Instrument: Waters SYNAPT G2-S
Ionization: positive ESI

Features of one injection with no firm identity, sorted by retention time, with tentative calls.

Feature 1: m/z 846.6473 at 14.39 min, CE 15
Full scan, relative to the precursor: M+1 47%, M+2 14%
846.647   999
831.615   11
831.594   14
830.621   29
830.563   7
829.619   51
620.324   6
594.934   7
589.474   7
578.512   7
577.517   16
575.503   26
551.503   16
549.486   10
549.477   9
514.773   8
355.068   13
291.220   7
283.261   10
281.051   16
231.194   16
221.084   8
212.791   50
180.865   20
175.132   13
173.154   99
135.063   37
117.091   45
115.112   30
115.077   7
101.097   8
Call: Unknown.

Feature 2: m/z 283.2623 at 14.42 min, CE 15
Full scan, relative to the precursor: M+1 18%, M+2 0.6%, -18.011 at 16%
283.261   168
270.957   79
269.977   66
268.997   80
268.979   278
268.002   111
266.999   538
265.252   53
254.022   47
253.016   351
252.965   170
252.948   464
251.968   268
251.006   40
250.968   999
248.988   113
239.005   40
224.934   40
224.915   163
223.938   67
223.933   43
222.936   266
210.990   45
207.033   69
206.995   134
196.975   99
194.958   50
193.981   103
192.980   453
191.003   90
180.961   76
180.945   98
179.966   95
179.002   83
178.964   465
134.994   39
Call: Ion formula probably C18H35O2+. Some main peaks are unassigned, so the spectrum may be mixed.

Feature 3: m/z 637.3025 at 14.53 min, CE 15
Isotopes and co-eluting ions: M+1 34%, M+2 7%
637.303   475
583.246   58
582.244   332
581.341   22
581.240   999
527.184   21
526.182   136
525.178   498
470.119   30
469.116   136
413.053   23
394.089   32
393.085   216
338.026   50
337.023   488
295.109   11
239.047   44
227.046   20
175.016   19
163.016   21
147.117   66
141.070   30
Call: Ion formula probably C33H51O8P2+. (p = 0.58).
Candidates for C33H50O8P2 [M+H]+, with the chance of each: 29% CC(C)(C)c1ccc(OP2(=O)OCC3(CO2)COP(=O)(Oc2ccc(C(C)(C)C)cc2C(C)(C)C)OC3)c(C(C)(C)C)c1; 71% something else
Fragment ions: m/z 637.303 C33H51O8P2+ precursor; m/z 581.240 C29H43O8P2+; m/z 525.178 C25H35O8P2+; m/z 469.116 C21H27O8P2+; m/z 393.085 C15H23O8P2+; m/z 147.117 C11H15+

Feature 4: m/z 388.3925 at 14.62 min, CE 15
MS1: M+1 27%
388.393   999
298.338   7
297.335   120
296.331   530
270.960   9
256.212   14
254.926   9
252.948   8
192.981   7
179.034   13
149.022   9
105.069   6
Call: [M]+ of C27H50N; a weak lead is N-Benzyldimethylstearyl ammonium, CCCCCCCCCCCCCCCCCC[N+](C)(C)Cc1ccccc1 or something close to it. (p = 0.64).
Candidates for C27H50N [M]+, with the chance of each: 64% N-Benzyldimethylstearyl ammonium, CCCCCCCCCCCCCCCCCC[N+](C)(C)Cc1ccccc1; 3% benzyl-methyl-octyl-undecylazanium, CCCCCCCCCCC[N+](C)(CCCCCCCC)Cc1ccccc1; 33% something else
Fragment ions: m/z 388.393 C27H50N+ precursor; m/z 296.331 C20H42N+

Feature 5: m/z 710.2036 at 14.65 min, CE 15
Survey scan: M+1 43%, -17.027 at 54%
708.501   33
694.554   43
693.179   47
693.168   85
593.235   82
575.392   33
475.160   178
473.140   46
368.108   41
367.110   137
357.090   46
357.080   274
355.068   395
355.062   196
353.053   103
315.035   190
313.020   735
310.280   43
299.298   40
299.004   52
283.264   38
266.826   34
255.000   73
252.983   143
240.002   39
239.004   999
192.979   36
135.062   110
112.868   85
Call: Candidate ion formulas, none certain: C35H36NO15+, score 0.26.

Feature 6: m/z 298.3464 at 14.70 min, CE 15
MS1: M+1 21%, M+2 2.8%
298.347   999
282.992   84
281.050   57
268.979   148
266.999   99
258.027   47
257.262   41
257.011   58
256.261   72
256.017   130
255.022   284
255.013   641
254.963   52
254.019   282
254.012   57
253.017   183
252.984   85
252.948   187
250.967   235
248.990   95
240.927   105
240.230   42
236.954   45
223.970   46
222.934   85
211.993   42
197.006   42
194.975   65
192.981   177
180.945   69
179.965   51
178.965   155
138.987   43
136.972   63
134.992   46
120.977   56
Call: Ion formula probably C20H44N+. Some main peaks are unassigned, so the spectrum may be mixed.

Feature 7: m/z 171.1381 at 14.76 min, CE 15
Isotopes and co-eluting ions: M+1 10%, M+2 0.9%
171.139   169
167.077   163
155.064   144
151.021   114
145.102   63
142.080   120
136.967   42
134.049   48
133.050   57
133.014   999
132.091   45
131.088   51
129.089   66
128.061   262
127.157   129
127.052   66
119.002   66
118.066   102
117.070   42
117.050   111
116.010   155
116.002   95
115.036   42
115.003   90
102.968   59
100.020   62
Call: Unknown.

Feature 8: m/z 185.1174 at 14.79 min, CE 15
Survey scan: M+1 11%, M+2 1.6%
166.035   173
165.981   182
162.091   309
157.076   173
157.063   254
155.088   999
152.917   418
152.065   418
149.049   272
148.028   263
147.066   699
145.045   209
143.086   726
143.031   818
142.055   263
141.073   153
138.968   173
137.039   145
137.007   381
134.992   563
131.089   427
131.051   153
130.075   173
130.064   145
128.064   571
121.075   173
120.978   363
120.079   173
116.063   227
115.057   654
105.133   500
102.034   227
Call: Not annotated.

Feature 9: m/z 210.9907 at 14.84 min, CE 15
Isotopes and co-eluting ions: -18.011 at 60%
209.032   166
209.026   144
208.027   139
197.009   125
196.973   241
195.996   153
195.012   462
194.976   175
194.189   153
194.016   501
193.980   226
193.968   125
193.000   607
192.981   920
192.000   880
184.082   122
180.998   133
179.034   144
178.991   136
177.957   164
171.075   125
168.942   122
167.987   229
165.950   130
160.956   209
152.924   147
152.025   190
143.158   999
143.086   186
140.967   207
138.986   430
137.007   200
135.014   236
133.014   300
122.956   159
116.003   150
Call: Precursor loses H2O to 192.981.

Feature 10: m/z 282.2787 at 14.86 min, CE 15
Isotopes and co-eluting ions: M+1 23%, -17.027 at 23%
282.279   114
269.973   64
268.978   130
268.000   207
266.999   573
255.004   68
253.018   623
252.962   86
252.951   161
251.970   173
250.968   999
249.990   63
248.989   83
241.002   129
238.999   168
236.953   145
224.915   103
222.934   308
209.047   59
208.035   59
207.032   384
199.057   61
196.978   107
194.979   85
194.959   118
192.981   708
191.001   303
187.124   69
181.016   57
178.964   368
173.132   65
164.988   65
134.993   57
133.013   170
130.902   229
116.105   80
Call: Ion formula probably C18H36NO+. Some main peaks are unassigned, so the spectrum may be mixed.

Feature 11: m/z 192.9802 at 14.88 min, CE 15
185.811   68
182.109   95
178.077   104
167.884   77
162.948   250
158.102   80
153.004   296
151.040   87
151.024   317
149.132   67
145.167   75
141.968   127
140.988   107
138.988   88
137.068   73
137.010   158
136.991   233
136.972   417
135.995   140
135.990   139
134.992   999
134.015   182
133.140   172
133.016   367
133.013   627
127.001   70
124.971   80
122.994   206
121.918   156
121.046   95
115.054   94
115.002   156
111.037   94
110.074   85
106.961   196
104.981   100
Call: Unknown. The spectrum may be mixed.

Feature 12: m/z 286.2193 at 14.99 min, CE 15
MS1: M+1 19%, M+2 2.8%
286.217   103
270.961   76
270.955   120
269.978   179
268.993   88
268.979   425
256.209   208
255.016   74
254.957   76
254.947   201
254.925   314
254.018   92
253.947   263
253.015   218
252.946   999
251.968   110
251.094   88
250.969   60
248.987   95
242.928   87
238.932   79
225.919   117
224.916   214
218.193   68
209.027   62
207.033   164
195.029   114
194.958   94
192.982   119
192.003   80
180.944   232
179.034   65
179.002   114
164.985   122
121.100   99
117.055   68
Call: Precursor loses CH2O to 256.209.

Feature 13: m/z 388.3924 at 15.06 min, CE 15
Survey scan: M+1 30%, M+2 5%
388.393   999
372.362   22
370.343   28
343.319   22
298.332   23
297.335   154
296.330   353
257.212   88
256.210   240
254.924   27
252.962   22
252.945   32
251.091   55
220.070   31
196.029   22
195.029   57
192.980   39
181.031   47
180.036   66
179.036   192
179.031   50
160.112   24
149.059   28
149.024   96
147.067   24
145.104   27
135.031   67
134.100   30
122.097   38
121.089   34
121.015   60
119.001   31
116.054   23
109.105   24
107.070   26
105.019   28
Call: [M]+ of C27H50N; a weak lead is N-Benzyldimethylstearyl ammonium, CCCCCCCCCCCCCCCCCC[N+](C)(C)Cc1ccccc1 or something close to it.

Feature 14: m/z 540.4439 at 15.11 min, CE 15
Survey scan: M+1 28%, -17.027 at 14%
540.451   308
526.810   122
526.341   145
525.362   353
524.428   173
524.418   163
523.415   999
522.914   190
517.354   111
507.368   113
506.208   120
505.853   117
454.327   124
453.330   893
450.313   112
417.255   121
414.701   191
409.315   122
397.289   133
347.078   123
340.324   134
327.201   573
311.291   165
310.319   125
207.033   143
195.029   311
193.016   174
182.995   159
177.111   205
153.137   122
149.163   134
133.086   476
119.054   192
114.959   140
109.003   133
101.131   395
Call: Ion formula probably C28H62NO8+. This spectrum alone may not be enough to confirm it.

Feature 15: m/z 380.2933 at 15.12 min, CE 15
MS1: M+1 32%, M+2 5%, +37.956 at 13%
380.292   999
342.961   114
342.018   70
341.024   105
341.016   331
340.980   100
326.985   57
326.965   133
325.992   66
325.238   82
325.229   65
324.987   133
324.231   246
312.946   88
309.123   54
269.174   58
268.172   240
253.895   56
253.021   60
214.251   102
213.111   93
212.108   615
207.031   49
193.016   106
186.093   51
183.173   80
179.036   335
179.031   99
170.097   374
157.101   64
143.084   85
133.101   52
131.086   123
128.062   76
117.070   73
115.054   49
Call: Ion formula probably C26H38NO+.
